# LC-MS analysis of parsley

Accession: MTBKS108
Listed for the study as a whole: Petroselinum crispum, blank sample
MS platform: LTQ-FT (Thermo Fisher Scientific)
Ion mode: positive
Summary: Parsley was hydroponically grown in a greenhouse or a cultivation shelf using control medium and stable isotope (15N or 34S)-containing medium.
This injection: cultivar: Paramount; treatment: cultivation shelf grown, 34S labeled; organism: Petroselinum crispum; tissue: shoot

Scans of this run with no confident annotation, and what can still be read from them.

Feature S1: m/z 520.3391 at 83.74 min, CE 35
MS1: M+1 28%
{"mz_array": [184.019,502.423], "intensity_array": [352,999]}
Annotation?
Ion formula probably C26H51NO7P+. A better scan would help confirm this. Some main peaks are unassigned, so the spectrum may be mixed.

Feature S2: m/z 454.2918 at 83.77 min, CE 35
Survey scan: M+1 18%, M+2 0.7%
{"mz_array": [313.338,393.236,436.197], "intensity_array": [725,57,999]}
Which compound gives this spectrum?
Ion formula probably C21H45NO7P+. A better scan would help confirm this. Some main peaks are unassigned, so the spectrum may be mixed.

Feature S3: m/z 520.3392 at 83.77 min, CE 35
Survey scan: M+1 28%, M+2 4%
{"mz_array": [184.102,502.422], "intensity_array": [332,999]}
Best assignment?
Ion formula probably C26H51NO7P+. A better scan would help confirm this. Some main peaks are unassigned, so the spectrum may be mixed.

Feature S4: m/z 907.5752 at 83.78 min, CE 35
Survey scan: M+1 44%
{"mz_array": [313.306,436.297,454.199], "intensity_array": [227,152,999], "ann": ["","C25H43NO3P+","C22H33NO7P+"]}
Identity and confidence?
Tentatively the lipid LPE 16:0 (C21H44NO7P, [2M+H]+). Another ion of the same compound would help confirm this.

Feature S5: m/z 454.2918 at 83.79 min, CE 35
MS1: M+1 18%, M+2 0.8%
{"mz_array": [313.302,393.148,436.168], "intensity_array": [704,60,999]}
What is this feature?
Ion formula C21H45NO7P+; adduct and structure open. Some main peaks are unassigned, so the spectrum may be mixed.

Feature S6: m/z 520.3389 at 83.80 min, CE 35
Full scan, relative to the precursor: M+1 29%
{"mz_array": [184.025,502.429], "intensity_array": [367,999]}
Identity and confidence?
Ion formula probably C26H51NO7P+. A better scan would help confirm this. Some main peaks are unassigned, so the spectrum may be mixed.

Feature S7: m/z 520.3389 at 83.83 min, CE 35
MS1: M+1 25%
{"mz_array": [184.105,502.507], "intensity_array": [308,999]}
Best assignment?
Ion formula probably C26H51NO7P+. A better scan would help confirm this. Some main peaks are unassigned, so the spectrum may be mixed.

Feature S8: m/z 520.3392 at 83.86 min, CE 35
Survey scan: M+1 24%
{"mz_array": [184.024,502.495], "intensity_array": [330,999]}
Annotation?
Ion formula probably C26H51NO7P+. A better scan would help confirm this. Some main peaks are unassigned, so the spectrum may be mixed.

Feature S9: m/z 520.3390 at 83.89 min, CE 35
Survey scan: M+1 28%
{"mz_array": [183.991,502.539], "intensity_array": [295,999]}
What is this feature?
Ion formula probably C26H51NO7P+. A better scan would help confirm this. Some main peaks are unassigned, so the spectrum may be mixed.

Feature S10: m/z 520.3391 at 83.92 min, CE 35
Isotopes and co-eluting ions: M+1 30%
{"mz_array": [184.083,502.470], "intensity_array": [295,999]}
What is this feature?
Ion formula probably C26H51NO7P+. A better scan would help confirm this. Some main peaks are unassigned, so the spectrum may be mixed.

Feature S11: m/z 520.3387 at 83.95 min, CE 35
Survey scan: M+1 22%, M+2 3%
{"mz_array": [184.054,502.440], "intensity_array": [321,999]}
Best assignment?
Ion formula probably C26H51NO7P+. A better scan would help confirm this. Some main peaks are unassigned, so the spectrum may be mixed.

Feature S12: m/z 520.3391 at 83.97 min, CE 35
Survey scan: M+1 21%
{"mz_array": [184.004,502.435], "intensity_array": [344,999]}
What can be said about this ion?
Ion formula probably C26H51NO7P+. A better scan would help confirm this. Some main peaks are unassigned, so the spectrum may be mixed.

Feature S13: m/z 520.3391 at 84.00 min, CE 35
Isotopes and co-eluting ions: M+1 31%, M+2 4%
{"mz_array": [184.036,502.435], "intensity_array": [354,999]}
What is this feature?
Ion formula probably C26H51NO7P+. A better scan would help confirm this. Some main peaks are unassigned, so the spectrum may be mixed.

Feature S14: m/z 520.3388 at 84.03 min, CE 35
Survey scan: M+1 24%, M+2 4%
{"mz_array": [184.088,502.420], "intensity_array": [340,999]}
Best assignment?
Ion formula probably C26H51NO7P+. A better scan would help confirm this. Some main peaks are unassigned, so the spectrum may be mixed.

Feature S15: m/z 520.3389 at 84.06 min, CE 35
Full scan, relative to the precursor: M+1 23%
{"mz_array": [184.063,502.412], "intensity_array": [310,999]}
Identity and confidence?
Ion formula probably C26H51NO7P+. A better scan would help confirm this. Some main peaks are unassigned, so the spectrum may be mixed.
